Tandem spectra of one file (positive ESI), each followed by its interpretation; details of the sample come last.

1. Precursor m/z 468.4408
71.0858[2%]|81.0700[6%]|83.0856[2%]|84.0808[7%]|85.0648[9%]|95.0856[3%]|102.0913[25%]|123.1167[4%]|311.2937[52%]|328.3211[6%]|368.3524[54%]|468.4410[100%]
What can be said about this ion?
[M+H]+ of C29H57NO3; probably CCCCCCCCCCCCCCCCCC(=O)OCCN1C(C)(C)CC(O)CC1(C)C or a near isomer. (p = 0.71). tR 699 s.
Peaks: 81.0700 C6H9+ | 84.0808 C5H10N+ | 85.0648 C5H9O+ | 95.0856 C7H11+ | 102.0913 C5H12NO+ | 123.1167 C9H15+ | 311.2937 C20H39O2+ | 328.3211 C20H42NO2+ | 368.3524 C23H46NO2+ | 468.4410 C29H58NO3+ (precursor)
Ranked candidates for C29H57NO3 [M+H]+: CCCCCCCCCCCCCCCCCC(=O)OCCN1C(C)(C)CC(O)CC1(C)C, p=71% | not listed, p=29%

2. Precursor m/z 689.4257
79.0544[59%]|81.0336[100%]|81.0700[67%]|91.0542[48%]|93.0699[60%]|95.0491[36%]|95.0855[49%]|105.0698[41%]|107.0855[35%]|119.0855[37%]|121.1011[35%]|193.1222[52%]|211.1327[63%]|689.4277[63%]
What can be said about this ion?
Ranked ion formulas (unconfirmed): C39H61O10+ (score 0.75, explains 100%). The first would be C39H60O10 as [M+H]+. Assuming C39H61O10+: fragment formulas: 211.1327 C12H19O3+, 193.1222 C12H17O2+, 121.1011 C9H13+, 119.0855 C9H11+, 107.0855 C8H11+, 105.0698 C8H9+, 95.0855 C7H11+, 95.0491 C6H7O+, 93.0699 C7H9+, 91.0542 C7H7+, 81.0700 C6H9+, 81.0336 C5H5O+, 79.0544 C6H7+. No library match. tR 722 s.

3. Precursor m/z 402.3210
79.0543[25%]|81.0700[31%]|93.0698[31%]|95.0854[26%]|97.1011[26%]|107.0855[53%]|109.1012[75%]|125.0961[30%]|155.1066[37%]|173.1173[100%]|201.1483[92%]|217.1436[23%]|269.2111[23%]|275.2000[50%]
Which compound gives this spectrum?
Ion formula probably C22H44NO5+. (p = 0.50). tR 727 s.
Peaks: 79.0543 C6H7+ | 81.0700 C6H9+ | 93.0698 C7H9+ | 95.0854 C7H11+ | 97.1011 C7H13+ | 107.0855 C8H11+ | 109.1012 C8H13+ | 125.0961 C8H13O+ | 155.1066 C9H15O2+ | 173.1173 C9H17O3+ | 201.1483 C11H21O3+ | 217.1436 C11H21O4+ | 269.2111 C16H29O3+

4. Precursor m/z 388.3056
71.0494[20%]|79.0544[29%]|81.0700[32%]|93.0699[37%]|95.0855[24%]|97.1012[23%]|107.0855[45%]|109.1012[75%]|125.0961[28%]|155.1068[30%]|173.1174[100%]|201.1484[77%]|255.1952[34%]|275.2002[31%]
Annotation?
C21H42NO5+; most likely C21H38O5 as [M+NH4]+. No structure assigned. (p = 0.81). tR 702 s.
Peaks: 71.0494 C4H7O+ | 79.0544 C6H7+ | 81.0700 C6H9+ | 93.0699 C7H9+ | 95.0855 C7H11+ | 97.1012 C7H13+ | 107.0855 C8H11+ | 109.1012 C8H13+ | 125.0961 C8H13O+ | 155.1068 C9H15O2+ | 173.1174 C9H17O3+ | 201.1484 C11H21O3+ | 255.1952 C15H27O3+ | 275.2002 C18H27O2+

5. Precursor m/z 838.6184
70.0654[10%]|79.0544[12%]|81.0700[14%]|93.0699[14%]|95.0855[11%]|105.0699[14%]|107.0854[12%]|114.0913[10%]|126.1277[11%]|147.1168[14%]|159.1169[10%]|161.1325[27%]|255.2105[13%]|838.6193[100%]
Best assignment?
Fragments with one fitting formula: 161.1325 C12H17+, 159.1169 C12H15+, 147.1168 C11H15+, 126.1277 C8H16N+, 114.0913 C6H12NO+, 107.0854 C8H11+, 105.0699 C8H9+, 95.0855 C7H11+, 93.0699 C7H9+, 81.0700 C6H9+, 79.0544 C6H7+, 70.0654 C4H8N+. No confident formula. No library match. tR 619 s.

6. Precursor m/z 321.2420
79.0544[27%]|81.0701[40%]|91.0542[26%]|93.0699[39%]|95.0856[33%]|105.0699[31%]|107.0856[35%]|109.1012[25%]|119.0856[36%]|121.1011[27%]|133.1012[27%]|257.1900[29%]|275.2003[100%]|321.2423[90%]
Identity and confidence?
A weak lead: FA 18:4;O ethyl ester, C20H32O3, [M+H]+. (p = 0.68). tR 644 s.
Peaks: 79.0544 C6H7+ | 81.0701 C6H9+ | 91.0542 C7H7+ | 93.0699 C7H9+ | 95.0856 C7H11+ | 105.0699 C8H9+ | 107.0856 C8H11+ | 109.1012 C8H13+ | 119.0856 C9H11+ | 121.1011 C9H13+ | 133.1012 C10H13+ | 257.1900 C18H25O+ loss of C2H8O2 | 275.2003 C18H27O2+ loss of C2H6O | 321.2423 C20H33O3+ (precursor)

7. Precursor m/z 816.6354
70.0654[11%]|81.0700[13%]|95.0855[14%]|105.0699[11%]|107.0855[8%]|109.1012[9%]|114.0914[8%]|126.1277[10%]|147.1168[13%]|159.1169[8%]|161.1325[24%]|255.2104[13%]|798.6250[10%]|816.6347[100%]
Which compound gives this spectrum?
Ion formula probably C49H86NO8+. (p = 0.69). tR 648 s.
Peaks: 70.0654 C4H8N+ | 81.0700 C6H9+ | 95.0855 C7H11+ | 105.0699 C8H9+ | 107.0855 C8H11+ | 109.1012 C8H13+ | 114.0914 C6H12NO+ | 126.1277 C8H16N+ | 147.1168 C11H15+ | 159.1169 C12H15+ | 161.1325 C12H17+ | 255.2104 C19H27+ | 798.6250 C49H84NO7+ loss of H2O | 816.6347 C49H86NO8+ (precursor)

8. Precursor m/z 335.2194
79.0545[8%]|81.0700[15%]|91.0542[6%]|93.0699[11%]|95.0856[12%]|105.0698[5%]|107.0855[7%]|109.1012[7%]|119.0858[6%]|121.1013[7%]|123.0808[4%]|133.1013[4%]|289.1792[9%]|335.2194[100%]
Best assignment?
C18H32NaO4+; most likely C18H32O4 as [M+Na]+. No structure assigned. (p = 0.88). tR 693 s.
Peaks: 79.0545 C6H7+ | 81.0700 C6H9+ | 91.0542 C7H7+ | 93.0699 C7H9+ | 95.0856 C7H11+ | 105.0698 C8H9+ | 107.0855 C8H11+ | 109.1012 C8H13+ | 119.0858 C9H11+ | 121.1013 C9H13+ | 123.0808 C8H11O+ | 133.1013 C10H13+ | 335.2194 C18H32NaO4+ (precursor)

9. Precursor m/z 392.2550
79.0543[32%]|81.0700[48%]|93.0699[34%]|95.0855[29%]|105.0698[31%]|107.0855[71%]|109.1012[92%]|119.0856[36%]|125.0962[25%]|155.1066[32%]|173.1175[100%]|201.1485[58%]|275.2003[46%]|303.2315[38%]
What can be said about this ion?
Fragments with one fitting formula: 173.1175 C9H17O3+, 155.1066 C9H15O2+, 125.0962 C8H13O+, 119.0856 C9H11+, 109.1012 C8H13+, 107.0855 C8H11+, 105.0698 C8H9+, 95.0855 C7H11+, 93.0699 C7H9+, 81.0700 C6H9+, 79.0543 C6H7+. Ranked ion formulas (unconfirmed): C21H34N3O4+ (score 0.15, explains 100%). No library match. tR 724 s.

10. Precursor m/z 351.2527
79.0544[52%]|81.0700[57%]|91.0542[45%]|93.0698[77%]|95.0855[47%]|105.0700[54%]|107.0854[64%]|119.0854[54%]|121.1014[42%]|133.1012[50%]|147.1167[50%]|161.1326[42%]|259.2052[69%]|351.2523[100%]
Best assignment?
C21H35O4+; most likely C21H34O4 as [M+H]+. No structure assigned. (p = 0.89). tR 721 s.
Peaks: 79.0544 C6H7+ | 81.0700 C6H9+ | 91.0542 C7H7+ | 93.0698 C7H9+ | 95.0855 C7H11+ | 105.0700 C8H9+ | 107.0854 C8H11+ | 119.0854 C9H11+ | 121.1014 C9H13+ | 133.1012 C10H13+ | 147.1167 C11H15+ | 161.1326 C12H17+ | 259.2052 C18H27O+ loss of C3H8O3 | 351.2523 C21H35O4+ (precursor)

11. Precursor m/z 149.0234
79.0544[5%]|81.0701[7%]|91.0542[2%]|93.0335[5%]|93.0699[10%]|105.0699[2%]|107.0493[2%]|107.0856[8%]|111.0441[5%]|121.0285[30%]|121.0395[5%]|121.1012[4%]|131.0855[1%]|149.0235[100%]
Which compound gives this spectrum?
Ion formula C8H5O3+; adduct and structure open. tR 654 s.

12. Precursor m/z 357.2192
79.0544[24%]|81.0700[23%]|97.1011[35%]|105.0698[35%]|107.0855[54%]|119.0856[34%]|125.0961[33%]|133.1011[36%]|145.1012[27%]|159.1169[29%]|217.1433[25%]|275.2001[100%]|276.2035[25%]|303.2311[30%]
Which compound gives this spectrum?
Fragments with one fitting formula: 159.1169 C12H15+, 145.1012 C11H13+, 133.1011 C10H13+, 125.0961 C8H13O+, 119.0856 C9H11+, 107.0855 C8H11+, 105.0698 C8H9+, 97.1011 C7H13+, 81.0700 C6H9+, 79.0544 C6H7+. No confident formula. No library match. tR 726 s.

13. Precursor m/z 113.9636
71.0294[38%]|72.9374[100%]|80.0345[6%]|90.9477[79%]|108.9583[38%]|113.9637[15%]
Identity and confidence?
Probably not a sample metabolite as such: iron adduct ion, FeC2H4NO+. (p = 0.97). tR 631 s.

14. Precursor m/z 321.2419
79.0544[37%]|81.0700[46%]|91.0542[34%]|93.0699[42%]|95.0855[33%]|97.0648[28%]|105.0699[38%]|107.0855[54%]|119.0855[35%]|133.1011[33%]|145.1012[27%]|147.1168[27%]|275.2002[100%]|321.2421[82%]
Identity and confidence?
A weak lead: FA 18:4;O ethyl ester, C20H32O3, [M+H]+. (p = 0.69). tR 685 s.
Peaks: 79.0544 C6H7+ | 81.0700 C6H9+ | 91.0542 C7H7+ | 93.0699 C7H9+ | 95.0855 C7H11+ | 97.0648 C6H9O+ | 105.0699 C8H9+ | 107.0855 C8H11+ | 119.0855 C9H11+ | 133.1011 C10H13+ | 145.1012 C11H13+ | 147.1168 C11H15+ | 275.2002 C18H27O2+ loss of C2H6O | 321.2421 C20H33O3+ (precursor)

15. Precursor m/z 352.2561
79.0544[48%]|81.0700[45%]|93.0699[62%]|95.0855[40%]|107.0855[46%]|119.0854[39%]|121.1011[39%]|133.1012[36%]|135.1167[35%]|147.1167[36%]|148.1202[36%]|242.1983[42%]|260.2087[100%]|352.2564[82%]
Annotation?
Ion formula C21H35O4+; adduct and structure open. The selected precursor is its M+1 isotope peak. (p = 0.98). tR 674 s.

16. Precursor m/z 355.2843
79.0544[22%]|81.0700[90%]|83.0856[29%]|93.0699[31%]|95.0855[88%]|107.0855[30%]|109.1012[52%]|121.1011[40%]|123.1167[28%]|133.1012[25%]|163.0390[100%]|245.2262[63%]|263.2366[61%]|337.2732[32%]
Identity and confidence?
Ion formula C21H39O4+; adduct and structure open. (p = 1.00). tR 705 s.
Peaks: 79.0544 C6H7+ | 81.0700 C6H9+ | 83.0856 C6H11+ | 93.0699 C7H9+ | 95.0855 C7H11+ | 107.0855 C8H11+ | 109.1012 C8H13+ | 121.1011 C9H13+ | 123.1167 C9H15+ | 133.1012 C10H13+ | 245.2262 C18H29+ | 263.2366 C18H31O+ loss of C3H8O3 | 337.2732 C21H37O3+ loss of H2O

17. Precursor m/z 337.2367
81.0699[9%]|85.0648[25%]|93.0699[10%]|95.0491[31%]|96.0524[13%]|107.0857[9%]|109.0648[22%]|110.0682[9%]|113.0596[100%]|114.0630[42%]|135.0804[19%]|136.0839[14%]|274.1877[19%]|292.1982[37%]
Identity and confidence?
C20H33O4+; most likely C20H32O4 as [M+H]+. No structure assigned. (p = 0.78). tR 729 s.
Peaks: 81.0699 C6H9+ | 85.0648 C5H9O+ | 93.0699 C7H9+ | 95.0491 C6H7O+ | 107.0857 C8H11+ | 109.0648 C7H9O+ | 113.0596 C6H9O2+ | 135.0804 C9H11O+

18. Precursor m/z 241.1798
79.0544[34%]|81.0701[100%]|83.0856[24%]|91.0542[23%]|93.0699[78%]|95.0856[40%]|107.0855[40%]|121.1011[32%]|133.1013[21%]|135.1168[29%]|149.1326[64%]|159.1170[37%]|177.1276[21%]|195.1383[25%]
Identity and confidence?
A weak lead: FA 12:2;O ethyl ester, C14H24O3, [M+H]+. (p = 0.58). tR 655 s.
Peaks: 79.0544 C6H7+ | 81.0701 C6H9+ | 83.0856 C6H11+ | 91.0542 C7H7+ | 93.0699 C7H9+ | 95.0856 C7H11+ | 107.0855 C8H11+ | 121.1011 C9H13+ | 135.1168 C10H15+ | 149.1326 C11H17+ loss of C3H8O3 | 159.1170 C12H15+ loss of C2H10O3 | 177.1276 C12H17O+ loss of C2H8O2 | 195.1383 C12H19O2+ loss of C2H6O

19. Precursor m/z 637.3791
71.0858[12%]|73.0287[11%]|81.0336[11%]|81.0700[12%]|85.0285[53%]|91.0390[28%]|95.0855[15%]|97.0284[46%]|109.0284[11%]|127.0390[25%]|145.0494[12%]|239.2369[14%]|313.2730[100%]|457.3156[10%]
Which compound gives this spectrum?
Ion formula probably C31H57O13+. tR 722 s.
Peaks: 71.0858 C5H11+ | 73.0287 C3H5O2+ | 81.0336 C5H5O+ | 81.0700 C6H9+ | 85.0285 C4H5O2+ | 91.0390 C3H7O3+ | 95.0855 C7H11+ | 97.0284 C5H5O2+ | 109.0284 C6H5O2+ | 127.0390 C6H7O3+ | 145.0494 C6H9O4+ | 239.2369 C16H31O+ | 313.2730 C19H37O3+ | 457.3156 C25H45O7+

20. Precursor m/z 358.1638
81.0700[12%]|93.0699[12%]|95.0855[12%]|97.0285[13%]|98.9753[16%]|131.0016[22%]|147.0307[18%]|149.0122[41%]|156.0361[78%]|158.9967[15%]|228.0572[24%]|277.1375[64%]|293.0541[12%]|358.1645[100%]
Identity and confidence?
Fragments with one fitting formula: 97.0285 C5H5O2+, 95.0855 C7H11+, 93.0699 C7H9+, 81.0700 C6H9+. No confident formula. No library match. tR 665 s.

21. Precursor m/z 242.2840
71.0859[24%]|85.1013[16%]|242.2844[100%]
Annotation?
Ion formula C16H36N+; adduct and structure open. (p = 1.00). tR 632 s.
Peaks: 71.0859 C5H11+ | 85.1013 C6H13+ | 242.2844 C16H36N+ (precursor)

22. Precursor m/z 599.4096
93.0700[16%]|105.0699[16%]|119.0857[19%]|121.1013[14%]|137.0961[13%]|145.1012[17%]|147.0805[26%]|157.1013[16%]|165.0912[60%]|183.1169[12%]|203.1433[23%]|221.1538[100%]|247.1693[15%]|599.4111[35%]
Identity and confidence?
Ion formula probably C40H55O4+. (p = 0.81). tR 654 s.
Peaks: 93.0700 C7H9+ | 105.0699 C8H9+ | 119.0857 C9H11+ | 121.1013 C9H13+ | 137.0961 C9H13O+ | 145.1012 C11H13+ | 147.0805 C10H11O+ | 157.1013 C12H13+ | 165.0912 C10H13O2+ | 183.1169 C14H15+ | 203.1433 C14H19O+ | 221.1538 C14H21O2+ | 247.1693 C16H23O2+ | 599.4111 C40H55O4+ (precursor)

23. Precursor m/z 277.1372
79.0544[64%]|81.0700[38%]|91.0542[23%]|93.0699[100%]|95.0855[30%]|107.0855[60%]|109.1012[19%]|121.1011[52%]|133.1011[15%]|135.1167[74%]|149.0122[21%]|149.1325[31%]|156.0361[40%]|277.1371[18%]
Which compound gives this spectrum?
Fragments with one fitting formula: 149.1325 C11H17+, 135.1167 C10H15+, 133.1011 C10H13+, 121.1011 C9H13+, 109.1012 C8H13+, 107.0855 C8H11+, 95.0855 C7H11+, 93.0699 C7H9+, 91.0542 C7H7+, 81.0700 C6H9+, 79.0544 C6H7+. Ranked ion formulas (unconfirmed): C15H21N2OS+ (score 0.09, explains 84%). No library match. tR 709 s.

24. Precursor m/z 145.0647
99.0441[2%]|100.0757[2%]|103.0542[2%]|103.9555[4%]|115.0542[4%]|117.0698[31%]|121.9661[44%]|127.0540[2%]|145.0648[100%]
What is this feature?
Ion formula C10H9O+; adduct and structure open. tR 619 s.

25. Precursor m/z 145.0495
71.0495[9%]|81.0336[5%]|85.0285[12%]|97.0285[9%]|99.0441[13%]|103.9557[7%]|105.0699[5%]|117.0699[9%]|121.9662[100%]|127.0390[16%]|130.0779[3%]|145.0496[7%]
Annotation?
Ion formula C6H9O4+; adduct and structure open. Some main peaks are unassigned, so the spectrum may be mixed. tR 661 s.

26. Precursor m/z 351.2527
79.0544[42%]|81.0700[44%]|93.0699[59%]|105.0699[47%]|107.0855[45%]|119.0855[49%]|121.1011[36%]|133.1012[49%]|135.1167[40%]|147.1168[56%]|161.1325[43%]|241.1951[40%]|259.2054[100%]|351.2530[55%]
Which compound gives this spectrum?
C21H35O4+; most likely C21H34O4 as [M+H]+. No structure assigned. (p = 0.93). tR 677 s.
Peaks: 79.0544 C6H7+ | 81.0700 C6H9+ | 93.0699 C7H9+ | 105.0699 C8H9+ | 107.0855 C8H11+ | 119.0855 C9H11+ | 121.1011 C9H13+ | 133.1012 C10H13+ | 135.1167 C10H15+ | 147.1168 C11H15+ | 161.1325 C12H17+ | 241.1951 C18H25+ | 259.2054 C18H27O+ loss of C3H8O3 | 351.2530 C21H35O4+ (precursor)

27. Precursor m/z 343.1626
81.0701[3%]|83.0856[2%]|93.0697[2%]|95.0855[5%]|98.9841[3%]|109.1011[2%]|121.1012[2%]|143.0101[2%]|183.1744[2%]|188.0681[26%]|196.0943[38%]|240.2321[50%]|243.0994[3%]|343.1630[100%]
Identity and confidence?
C17H24N2NaO4+; most likely C17H24N2O4 as [M+Na]+. No structure assigned. Class: Carboxylic acids and derivatives. (p = 0.95). tR 622 s.
Peaks: 81.0701 C6H9+ | 83.0856 C6H11+ | 93.0697 C7H9+ | 95.0855 C7H11+ | 109.1011 C8H13+ | 121.1012 C9H13+ | 143.0101 C7H4NaO2+ | 188.0681 C9H11NNaO2+ | 196.0943 C8H15NNaO3+ | 243.0994 C13H16NaO3+ | 343.1630 C17H24N2NaO4+ (precursor)
Ranked candidates for C17H24N2O4 [M+Na]+: CC(=O)NC(CC(C)C)C(=O)NC(Cc1ccccc1)C(=O)O, p=10% | not listed, p=90%

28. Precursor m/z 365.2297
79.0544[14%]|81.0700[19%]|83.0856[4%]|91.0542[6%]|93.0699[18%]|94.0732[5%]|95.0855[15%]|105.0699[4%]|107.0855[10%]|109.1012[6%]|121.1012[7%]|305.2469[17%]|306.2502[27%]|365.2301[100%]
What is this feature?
C19H34NaO5+; most likely C19H34O5 as [M+Na]+. No structure assigned. Another ion of the same compound would help confirm this. (p = 0.88). tR 620 s.
Peaks: 79.0544 C6H7+ | 81.0700 C6H9+ | 83.0856 C6H11+ | 91.0542 C7H7+ | 93.0699 C7H9+ | 95.0855 C7H11+ | 105.0699 C8H9+ | 107.0855 C8H11+ | 109.1012 C8H13+ | 121.1012 C9H13+ | 365.2301 C19H34NaO5+ (precursor)

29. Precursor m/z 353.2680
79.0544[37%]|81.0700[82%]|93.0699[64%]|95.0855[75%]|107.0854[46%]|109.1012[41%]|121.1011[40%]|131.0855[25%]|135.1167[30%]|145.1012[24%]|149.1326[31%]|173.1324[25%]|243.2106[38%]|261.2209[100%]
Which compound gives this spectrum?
A weak lead: MG 18:3, C21H36O4, [M+H]+. (p = 0.56). tR 697 s.
Peaks: 79.0544 C6H7+ | 81.0700 C6H9+ | 93.0699 C7H9+ | 95.0855 C7H11+ | 107.0854 C8H11+ | 109.1012 C8H13+ | 121.1011 C9H13+ | 131.0855 C10H11+ | 135.1167 C10H15+ | 145.1012 C11H13+ | 149.1326 C11H17+ | 173.1324 C13H17+ | 243.2106 C18H27+ | 261.2209 C18H29O+ loss of C3H8O3

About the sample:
Organism: Solanum lycopersicum
Instrument: Q Exactive
Preparation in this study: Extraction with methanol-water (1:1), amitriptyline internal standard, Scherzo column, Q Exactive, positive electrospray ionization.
Time: 3 days post planting
Extract: methanol-water (1:1)
Method: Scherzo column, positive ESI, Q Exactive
Material: Seedling
Study: Tomato Endophyte Positive Mode
